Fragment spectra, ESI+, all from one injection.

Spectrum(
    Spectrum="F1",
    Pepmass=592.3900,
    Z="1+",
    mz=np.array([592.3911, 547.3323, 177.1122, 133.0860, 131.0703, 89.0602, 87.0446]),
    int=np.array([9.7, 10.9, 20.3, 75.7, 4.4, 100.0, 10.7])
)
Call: Ion C26H58NO13+, likely [M+NH4]+ of C26H54O13; structure open. Class: Organooxygen compounds. Confidence 0.77. Retention 4.4 min.
Fragment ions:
  87.0446 = C4H7O2+
  89.0602 = C4H9O2+
  131.0703 = C6H11O3+
  177.1122 = C8H17O4+
  547.3323 = C24H51O13+
  592.3911 = C26H58NO13+ (precursor)
Chance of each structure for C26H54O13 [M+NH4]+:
  CCOCCOCCOCCOCCOCCOCCOCCOCCOCCOCCOCCOCCO 0.43
  OCCOCCOCCOCCOCCOCCCCOCCOCCOCCOCCOCCOCCO 0.05
  none of these 0.52

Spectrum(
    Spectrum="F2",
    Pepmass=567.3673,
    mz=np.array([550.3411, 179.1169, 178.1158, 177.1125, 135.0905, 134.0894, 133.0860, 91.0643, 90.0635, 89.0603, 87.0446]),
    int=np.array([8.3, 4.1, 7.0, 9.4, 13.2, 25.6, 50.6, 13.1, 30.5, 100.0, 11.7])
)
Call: Small ions: 89.0603 C4H9O2+, 87.0446 C4H7O2+. Retention 4.4 min.

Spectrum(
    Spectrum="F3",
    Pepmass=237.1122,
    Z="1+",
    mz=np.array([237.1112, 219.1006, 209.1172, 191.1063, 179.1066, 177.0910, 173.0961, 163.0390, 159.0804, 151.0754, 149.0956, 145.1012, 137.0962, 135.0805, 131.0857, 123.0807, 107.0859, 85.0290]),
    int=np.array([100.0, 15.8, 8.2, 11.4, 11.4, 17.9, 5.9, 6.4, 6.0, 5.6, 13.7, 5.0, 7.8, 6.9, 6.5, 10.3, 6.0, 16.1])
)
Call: Neutral losses: CO to 209.1172, CH2O2 to 191.1063, C2H4O2 to 177.0910, CH2O2 + H2O to 173.0961. Small ions: 159.0804 C11H11O+, 131.0857 C10H11+, 107.0859 C8H11+, 85.0290 C4H5O2+. Retention 4.4 min.

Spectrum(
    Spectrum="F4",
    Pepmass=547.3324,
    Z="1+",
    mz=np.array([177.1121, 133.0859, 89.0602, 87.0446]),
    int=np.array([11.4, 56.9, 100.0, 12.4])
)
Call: [M+H]+ of C24H50O13, probably dodecaethylene glycol, OCCOCCOCCOCCOCCOCCOCCOCCOCCOCCOCCOCCO. Class: Organooxygen compounds. Confidence 0.84. Retention 4.5 min.
Fragment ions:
  87.0446 = C4H7O2+
  89.0602 = C4H9O2+ (piece *CCOCCO)
  177.1121 = C8H17O4+ (piece *CCOCCOCCOCCO)
Chance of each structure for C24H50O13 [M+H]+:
  dodecaethylene glycol, OCCOCCOCCOCCOCCOCCOCCOCCOCCOCCOCCOCCO 0.84
  none of these 0.16

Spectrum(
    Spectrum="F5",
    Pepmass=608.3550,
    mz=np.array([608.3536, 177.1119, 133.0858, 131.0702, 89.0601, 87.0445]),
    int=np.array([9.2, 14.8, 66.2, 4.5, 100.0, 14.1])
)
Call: Small ions: 89.0601 C4H9O2+, 87.0445 C4H7O2+. Retention 4.5 min.

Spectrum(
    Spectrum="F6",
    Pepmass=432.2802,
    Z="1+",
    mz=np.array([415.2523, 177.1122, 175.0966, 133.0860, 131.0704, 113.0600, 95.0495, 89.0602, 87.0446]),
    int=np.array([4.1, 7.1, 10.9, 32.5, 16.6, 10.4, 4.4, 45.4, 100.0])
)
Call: [M+NH4]+ of C18H38O10, probably Nonaethylene glycol, OCCOCCOCCOCCOCCOCCOCCOCCOCCO. Class: Organooxygen compounds. Confidence 0.78. Retention 4.5 min.
Fragment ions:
  87.0446 = C4H7O2+
  89.0602 = C4H9O2+ (piece *CCOCCO)
  95.0495 = C6H7O+
  113.0600 = C6H9O2+
  131.0704 = C6H11O3+
  175.0966 = C8H15O4+
  177.1122 = C8H17O4+ (piece *CCOCCOCCOCCO)
Chance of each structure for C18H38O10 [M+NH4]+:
  Nonaethylene glycol, OCCOCCOCCOCCOCCOCCOCCOCCOCCO 0.78
  none of these 0.22

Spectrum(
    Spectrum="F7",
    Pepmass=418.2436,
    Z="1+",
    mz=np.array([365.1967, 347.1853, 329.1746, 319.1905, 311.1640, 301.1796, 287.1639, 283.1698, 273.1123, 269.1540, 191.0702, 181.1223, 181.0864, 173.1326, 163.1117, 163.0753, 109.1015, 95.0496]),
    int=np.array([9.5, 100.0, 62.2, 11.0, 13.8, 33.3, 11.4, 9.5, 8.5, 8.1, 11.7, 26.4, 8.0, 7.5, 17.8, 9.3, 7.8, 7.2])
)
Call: Tentative composition C20H36NO8+. Confidence 0.62. Retention 4.6 min.
Fragment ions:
  95.0496 = C6H7O+
  109.1015 = C8H13+
  163.0753 = C10H11O2+
  163.1117 = C11H15O+
  173.1326 = C13H17+
  181.0864 = C10H13O3+
  181.1223 = C11H17O2+
  191.0702 = C11H11O3+
  269.1540 = C18H21O2+
  283.1698 = C19H23O2+
  287.1639 = C18H23O3+
  301.1796 = C19H25O3+
  319.1905 = C19H27O4+
  329.1746 = C20H25O4+
  347.1853 = C20H27O5+
  365.1967 = C20H29O6+

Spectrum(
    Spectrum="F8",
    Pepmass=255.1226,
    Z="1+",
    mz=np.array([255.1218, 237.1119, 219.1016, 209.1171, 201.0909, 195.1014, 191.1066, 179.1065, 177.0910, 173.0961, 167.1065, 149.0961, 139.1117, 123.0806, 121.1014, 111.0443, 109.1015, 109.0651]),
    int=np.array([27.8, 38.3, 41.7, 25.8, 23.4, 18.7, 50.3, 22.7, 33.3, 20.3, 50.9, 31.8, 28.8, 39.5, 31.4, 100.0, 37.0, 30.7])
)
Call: Ion C13H19O5+, likely [M+H]+ of C13H18O5; structure open. Confidence 0.89. Retention 4.6 min.
Fragment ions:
  109.0651 = C7H9O+
  109.1015 = C8H13+
  111.0443 = C6H7O2+
  139.1117 = C9H15O+
  149.0961 = C10H13O+
  167.1065 = C10H15O2+
  173.0961 = C12H13O+
  177.0910 = C11H13O2+
  179.1065 = C11H15O2+
  191.1066 = C12H15O2+
  195.1014 = C11H15O3+
  201.0909 = C13H13O2+
  209.1171 = C12H17O3+
  219.1016 = C13H15O3+
  237.1119 = C13H17O4+
  255.1218 = C13H19O5+ (precursor)
Chance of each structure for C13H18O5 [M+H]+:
  CC(=O)C(CC(=O)O)C1=C(O)CC(C)(C)CC1=O 0.12
  none of these 0.88

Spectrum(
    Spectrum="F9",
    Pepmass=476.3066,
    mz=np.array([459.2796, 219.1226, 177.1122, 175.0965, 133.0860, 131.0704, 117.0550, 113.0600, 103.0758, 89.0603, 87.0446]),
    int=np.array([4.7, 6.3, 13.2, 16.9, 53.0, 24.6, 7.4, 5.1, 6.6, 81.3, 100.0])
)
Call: [M+NH4]+ of C20H42O11, probably decaethylene glycol, OCCOCCOCCOCCOCCOCCOCCOCCOCCOCCO. Class: Organooxygen compounds. Confidence 0.71. Retention 4.6 min.
Fragment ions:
  87.0446 = C4H7O2+
  89.0603 = C4H9O2+ (piece *CCOCCO)
  103.0758 = C5H11O2+
  113.0600 = C6H9O2+
  117.0550 = C5H9O3+
  131.0704 = C6H11O3+
  175.0965 = C8H15O4+
  177.1122 = C8H17O4+ (piece *CCOCCOCCOCCO)
  219.1226 = C10H19O5+
  459.2796 = C20H43O11+
Chance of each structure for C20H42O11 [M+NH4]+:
  decaethylene glycol, OCCOCCOCCOCCOCCOCCOCCOCCOCCOCCO 0.71
  COC(COCCOCCOCCOCCOCCOCCOCCOCCO)OC 0.03
  none of these 0.26

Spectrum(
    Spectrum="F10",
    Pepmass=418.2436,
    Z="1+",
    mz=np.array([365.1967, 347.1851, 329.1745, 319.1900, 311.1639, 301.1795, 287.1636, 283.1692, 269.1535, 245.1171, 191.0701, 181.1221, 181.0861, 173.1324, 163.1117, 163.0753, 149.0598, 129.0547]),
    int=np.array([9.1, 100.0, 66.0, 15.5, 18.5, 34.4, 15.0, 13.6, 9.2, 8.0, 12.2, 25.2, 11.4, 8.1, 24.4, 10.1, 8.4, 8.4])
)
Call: Tentative composition C20H36NO8+. Confidence 0.62. Retention 4.7 min.
Fragment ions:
  129.0547 = C6H9O3+
  149.0598 = C9H9O2+
  163.0753 = C10H11O2+
  163.1117 = C11H15O+
  173.1324 = C13H17+
  181.0861 = C10H13O3+
  181.1221 = C11H17O2+
  191.0701 = C11H11O3+
  269.1535 = C18H21O2+
  283.1692 = C19H23O2+
  329.1745 = C20H25O4+
  347.1851 = C20H27O5+
  365.1967 = C20H29O6+

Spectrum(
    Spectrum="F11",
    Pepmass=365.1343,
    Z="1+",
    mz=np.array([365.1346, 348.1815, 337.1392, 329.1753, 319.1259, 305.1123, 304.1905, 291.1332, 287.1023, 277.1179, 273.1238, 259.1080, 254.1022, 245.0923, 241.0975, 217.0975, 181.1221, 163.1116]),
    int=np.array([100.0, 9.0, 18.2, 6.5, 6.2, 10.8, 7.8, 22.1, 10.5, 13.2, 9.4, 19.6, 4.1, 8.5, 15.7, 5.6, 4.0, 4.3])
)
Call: Tentative composition C17H21N2O7+. Confidence 0.82. Retention 4.8 min.
Fragment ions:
  163.1116 = C11H15O+
  181.1221 = C11H17O2+
  217.0975 = C12H13N2O2+
  241.0975 = C14H13N2O2+
  245.0923 = C13H13N2O3+
  254.1022 = C12H16NO5+
  259.1080 = C14H15N2O3+
  273.1238 = C15H17N2O3+
  337.1392 = C16H21N2O6+
  365.1346 = C17H21N2O7+ (precursor)
Chance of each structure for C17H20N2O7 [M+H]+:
  CC(=O)OC(C(=O)O)C1OCCN(c2cccc(C3(O)CCC3)n2)C1=O 0.15
  none of these 0.85

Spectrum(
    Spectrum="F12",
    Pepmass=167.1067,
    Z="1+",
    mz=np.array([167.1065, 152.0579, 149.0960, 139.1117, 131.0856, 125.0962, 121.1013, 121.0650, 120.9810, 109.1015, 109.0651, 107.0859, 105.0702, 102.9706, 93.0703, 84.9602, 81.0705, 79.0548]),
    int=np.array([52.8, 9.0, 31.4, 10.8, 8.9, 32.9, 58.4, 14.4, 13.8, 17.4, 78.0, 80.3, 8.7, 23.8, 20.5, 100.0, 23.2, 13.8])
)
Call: The ion is C10H15O2+. Confidence 1.00. Retention 4.8 min.
Fragment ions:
  79.0548 = C6H7+
  81.0705 = C6H9+
  93.0703 = C7H9+
  105.0702 = C8H9+
  107.0859 = C8H11+
  109.0651 = C7H9O+
  109.1015 = C8H13+
  121.0650 = C8H9O+
  125.0962 = C8H13O+
  131.0856 = C10H11+
  139.1117 = C9H15O+
  149.0960 = C10H13O+
  167.1065 = C10H15O2+ (precursor)

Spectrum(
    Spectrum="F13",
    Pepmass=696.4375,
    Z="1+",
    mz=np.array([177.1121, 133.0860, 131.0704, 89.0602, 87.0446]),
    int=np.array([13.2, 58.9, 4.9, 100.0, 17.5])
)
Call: [M+NH4]+ of C30H62O16, probably HO-PEG15-OH, OCCOCCOCCOCCOCCOCCOCCOCCOCCOCCOCCOCCOCCOCCOCCO. Class: Organooxygen compounds. Confidence 0.89. Retention 4.8 min.
Fragment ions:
  87.0446 = C4H7O2+
  89.0602 = C4H9O2+ (piece *CCOCCO)
  131.0704 = C6H11O3+
  177.1121 = C8H17O4+ (piece *CCOCCOCCOCCO)
Chance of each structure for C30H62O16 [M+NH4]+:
  HO-PEG15-OH, OCCOCCOCCOCCOCCOCCOCCOCCOCCOCCOCCOCCOCCOCCOCCO 0.89
  none of these 0.11

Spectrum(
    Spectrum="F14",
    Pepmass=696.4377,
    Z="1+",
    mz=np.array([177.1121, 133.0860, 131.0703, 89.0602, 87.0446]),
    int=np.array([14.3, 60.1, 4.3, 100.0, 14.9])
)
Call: [M+NH4]+ of C30H62O16, probably HO-PEG15-OH, OCCOCCOCCOCCOCCOCCOCCOCCOCCOCCOCCOCCOCCOCCOCCO. Class: Organooxygen compounds. Confidence 0.89. Retention 5.0 min.
Fragment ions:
  87.0446 = C4H7O2+
  89.0602 = C4H9O2+ (piece *CCOCCO)
  131.0703 = C6H11O3+
  177.1121 = C8H17O4+ (piece *CCOCCOCCOCCO)
Chance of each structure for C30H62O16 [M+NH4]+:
  HO-PEG15-OH, OCCOCCOCCOCCOCCOCCOCCOCCOCCOCCOCCOCCOCCOCCOCCO 0.89
  none of these 0.11

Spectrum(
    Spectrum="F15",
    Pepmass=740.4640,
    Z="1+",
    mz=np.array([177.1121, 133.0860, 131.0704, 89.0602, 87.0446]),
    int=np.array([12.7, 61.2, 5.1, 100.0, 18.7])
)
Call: [M+NH4]+ of C32H66O17, probably HO-PEG16-OH, OCCOCCOCCOCCOCCOCCOCCOCCOCCOCCOCCOCCOCCOCCOCCOCCO. Class: Organooxygen compounds. Confidence 0.84. Retention 5.1 min.
Fragment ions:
  87.0446 = C4H7O2+
  89.0602 = C4H9O2+ (piece *CCOCCO)
  131.0704 = C6H11O3+
  177.1121 = C8H17O4+ (piece *CCOCCOCCOCCO)
Chance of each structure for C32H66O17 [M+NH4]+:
  HO-PEG16-OH, OCCOCCOCCOCCOCCOCCOCCOCCOCCOCCOCCOCCOCCOCCOCCOCCO 0.84
  none of these 0.16

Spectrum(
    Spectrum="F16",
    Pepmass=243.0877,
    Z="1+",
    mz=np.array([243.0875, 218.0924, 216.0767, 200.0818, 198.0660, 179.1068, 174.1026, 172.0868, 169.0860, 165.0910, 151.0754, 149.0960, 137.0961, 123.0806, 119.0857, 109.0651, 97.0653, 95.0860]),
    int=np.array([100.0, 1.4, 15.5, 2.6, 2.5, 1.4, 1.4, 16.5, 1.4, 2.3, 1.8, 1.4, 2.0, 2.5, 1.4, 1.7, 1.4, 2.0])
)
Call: Likely lumichrome, Cc1cc2nc3[nH]c(=O)[nH]c(=O)c3nc2cc1C or a close isomer (C12H10N4O2, [M+H]+). Class: Pteridines and derivatives. Confidence 0.89. Retention 5.2 min.
Fragment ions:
  119.0857 = C9H11+
  172.0868 = C10H10N3+
  198.0660 = C11H8N3O+
  200.0818 = C11H10N3O+
  216.0767 = C11H10N3O2+
  243.0875 = C12H11N4O2+ (precursor)
Chance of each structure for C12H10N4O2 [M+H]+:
  lumichrome, Cc1cc2nc3[nH]c(=O)[nH]c(=O)c3nc2cc1C 0.37
  8,9-dimethyl-1H-pyrimido[5,4-c]cinnoline-2,4-dione, Cc1cc2nnc3c(=O)[nH]c(=O)[nH]c3c2cc1C 0.07
  none of these 0.56

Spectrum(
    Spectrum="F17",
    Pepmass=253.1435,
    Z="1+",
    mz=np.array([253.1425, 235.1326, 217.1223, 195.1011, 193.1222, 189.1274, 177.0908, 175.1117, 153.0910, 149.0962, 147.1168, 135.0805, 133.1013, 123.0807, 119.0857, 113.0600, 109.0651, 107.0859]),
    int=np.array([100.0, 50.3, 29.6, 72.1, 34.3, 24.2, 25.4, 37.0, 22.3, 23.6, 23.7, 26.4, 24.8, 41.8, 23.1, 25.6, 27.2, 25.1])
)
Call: Neutral losses: H2O to 235.1326, 2 H2O to 217.1223, C2H4O2 to 193.1222, C6H10O4 to 107.0859. Small ions: 149.0962 C10H13O+, 147.1168 C11H15+, 119.0857 C9H11+, 113.0600 C6H9O2+, 109.0651 C7H9O+, 107.0859 C8H11+. Retention 5.3 min.

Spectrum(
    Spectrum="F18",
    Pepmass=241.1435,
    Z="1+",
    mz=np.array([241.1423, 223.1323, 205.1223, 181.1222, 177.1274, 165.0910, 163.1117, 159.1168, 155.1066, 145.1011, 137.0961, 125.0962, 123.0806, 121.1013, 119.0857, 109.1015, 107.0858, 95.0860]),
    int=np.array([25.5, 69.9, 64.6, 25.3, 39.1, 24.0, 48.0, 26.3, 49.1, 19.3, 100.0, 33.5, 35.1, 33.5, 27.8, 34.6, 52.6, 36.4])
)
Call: Ion C13H21O4+, likely [M+H]+ of C13H20O4; structure open. Confidence 0.77. Retention 5.4 min.
Fragment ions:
  95.0860 = C7H11+
  107.0858 = C8H11+
  109.1015 = C8H13+
  119.0857 = C9H11+
  125.0962 = C8H13O+
  155.1066 = C9H15O2+
  159.1168 = C12H15+
  163.1117 = C11H15O+
  165.0910 = C10H13O2+
  177.1274 = C12H17O+
  181.1222 = C11H17O2+
  205.1223 = C13H17O2+
  241.1423 = C13H21O4+ (precursor)

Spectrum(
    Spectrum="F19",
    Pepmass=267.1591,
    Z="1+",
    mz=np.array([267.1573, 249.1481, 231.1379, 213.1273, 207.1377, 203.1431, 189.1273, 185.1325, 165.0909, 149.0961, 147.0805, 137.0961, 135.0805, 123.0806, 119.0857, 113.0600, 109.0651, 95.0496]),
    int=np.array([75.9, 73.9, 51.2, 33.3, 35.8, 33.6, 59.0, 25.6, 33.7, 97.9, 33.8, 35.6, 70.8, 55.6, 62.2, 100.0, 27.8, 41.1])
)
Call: Neutral losses: 2 H2O to 231.1379, 3 H2O to 213.1273, C2H4O2 to 207.1377, CH2O2 + H2O to 203.1431. Small ions: 149.0961 C10H13O+, 147.0805 C10H11O+, 119.0857 C9H11+, 113.0600 C6H9O2+, 109.0651 C7H9O+, 95.0496 C6H7O+. Retention 5.4 min.

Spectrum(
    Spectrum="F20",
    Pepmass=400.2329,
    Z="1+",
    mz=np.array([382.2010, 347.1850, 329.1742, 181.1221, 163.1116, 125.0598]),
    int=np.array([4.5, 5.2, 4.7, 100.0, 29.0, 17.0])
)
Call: Ion C20H34NO7+, likely [M+NH4]+ of C20H30O7; structure open. A better scan would help confirm this. Confidence 0.78. Retention 5.5 min.
Fragment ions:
  125.0598 = C7H9O2+
  163.1116 = C11H15O+
  181.1221 = C11H17O2+
  347.1850 = C20H27O5+

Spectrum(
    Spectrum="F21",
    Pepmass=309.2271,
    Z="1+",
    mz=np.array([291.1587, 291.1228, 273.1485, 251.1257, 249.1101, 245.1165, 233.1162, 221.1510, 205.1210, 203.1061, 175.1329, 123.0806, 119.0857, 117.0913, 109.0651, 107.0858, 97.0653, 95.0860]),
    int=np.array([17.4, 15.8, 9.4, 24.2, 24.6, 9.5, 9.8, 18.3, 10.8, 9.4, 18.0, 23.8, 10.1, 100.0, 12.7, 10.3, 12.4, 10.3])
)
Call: Tentative composition C15H33O6+. Confidence 0.68. Retention 5.5 min.
Fragment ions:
  95.0860 = C7H11+
  97.0653 = C6H9O+
  107.0858 = C8H11+
  109.0651 = C7H9O+
  117.0913 = C6H13O2+
  119.0857 = C9H11+
  175.1329 = C9H19O3+
Chance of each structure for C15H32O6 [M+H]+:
  PPG (5), CC(O)COC(C)COC(C)COC(C)COC(C)CO 0.15
  CC(O)COCC(C)OC(C)COCC(C)OC(C)CO 0.05
  CC(O)COC(C)COCC(C)OCC(C)OCC(C)O 0.04
  none of these 0.76

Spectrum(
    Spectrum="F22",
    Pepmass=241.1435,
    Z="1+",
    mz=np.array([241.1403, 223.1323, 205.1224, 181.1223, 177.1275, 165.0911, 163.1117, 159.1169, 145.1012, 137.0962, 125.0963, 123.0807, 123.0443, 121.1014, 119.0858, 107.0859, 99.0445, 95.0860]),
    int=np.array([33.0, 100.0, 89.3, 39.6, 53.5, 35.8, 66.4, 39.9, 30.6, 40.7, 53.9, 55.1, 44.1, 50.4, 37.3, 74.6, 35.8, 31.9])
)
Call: Ion C13H21O4+, likely [M+H]+ of C13H20O4; structure open. Confidence 0.84. Retention 5.5 min.
Fragment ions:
  95.0860 = C7H11+
  99.0445 = C5H7O2+
  107.0859 = C8H11+
  119.0858 = C9H11+
  123.0443 = C7H7O2+
  125.0963 = C8H13O+
  159.1169 = C12H15+
  163.1117 = C11H15O+
  165.0911 = C10H13O2+
  177.1275 = C12H17O+
  181.1223 = C11H17O2+
  205.1224 = C13H17O2+

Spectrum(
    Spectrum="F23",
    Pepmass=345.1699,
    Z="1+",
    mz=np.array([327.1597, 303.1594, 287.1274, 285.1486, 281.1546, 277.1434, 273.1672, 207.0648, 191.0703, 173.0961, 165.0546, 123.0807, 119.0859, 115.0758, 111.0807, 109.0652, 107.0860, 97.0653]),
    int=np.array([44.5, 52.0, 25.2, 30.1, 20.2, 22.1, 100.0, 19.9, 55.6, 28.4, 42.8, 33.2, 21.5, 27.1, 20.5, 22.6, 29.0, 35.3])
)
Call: The ion is C20H25O5+. Confidence 1.00. Retention 5.5 min.
Fragment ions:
  97.0653 = C6H9O+
  107.0860 = C8H11+
  109.0652 = C7H9O+
  111.0807 = C7H11O+
  115.0758 = C6H11O2+
  119.0859 = C9H11+
  165.0546 = C9H9O3+
  173.0961 = C12H13O+
  191.0703 = C11H11O3+
  207.0648 = C11H11O4+
  277.1434 = C16H21O4+
  281.1546 = C19H21O2+
  285.1486 = C18H21O3+
  303.1594 = C18H23O4+
  327.1597 = C20H23O4+

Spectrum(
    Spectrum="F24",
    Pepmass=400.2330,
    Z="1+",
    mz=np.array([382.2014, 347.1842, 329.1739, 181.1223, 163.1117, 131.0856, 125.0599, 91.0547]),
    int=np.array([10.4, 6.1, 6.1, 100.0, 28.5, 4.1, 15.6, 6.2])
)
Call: Ion C20H34NO7+, likely [M+NH4]+ of C20H30O7; structure open. A better scan would help confirm this. Confidence 0.75. Retention 5.6 min.
Fragment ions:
  91.0547 = C7H7+
  125.0599 = C7H9O2+
  131.0856 = C10H11+
  163.1117 = C11H15O+
  181.1223 = C11H17O2+

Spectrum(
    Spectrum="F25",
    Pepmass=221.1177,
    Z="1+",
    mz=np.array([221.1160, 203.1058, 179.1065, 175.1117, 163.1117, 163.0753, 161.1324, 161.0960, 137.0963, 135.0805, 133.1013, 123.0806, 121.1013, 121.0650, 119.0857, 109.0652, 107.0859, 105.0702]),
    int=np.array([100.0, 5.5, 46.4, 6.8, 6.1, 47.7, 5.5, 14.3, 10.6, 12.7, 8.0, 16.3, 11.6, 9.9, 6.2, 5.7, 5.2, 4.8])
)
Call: Neutral losses: CH2O2 to 175.1117, C2H4O2 to 161.0960. Small ions: 163.1117 C11H15O+, 161.1324 C12H17+, 161.0960 C11H13O+, 121.0650 C8H9O+, 119.0857 C9H11+, 109.0652 C7H9O+, 107.0859 C8H11+, 105.0702 C8H9+. Retention 5.6 min.

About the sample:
Source given for the study: environmental samples
Mass spectrometer: Q Exactive
Extract: PPL solid-phase extraction
Material: seawater dissolved organic matter
Project: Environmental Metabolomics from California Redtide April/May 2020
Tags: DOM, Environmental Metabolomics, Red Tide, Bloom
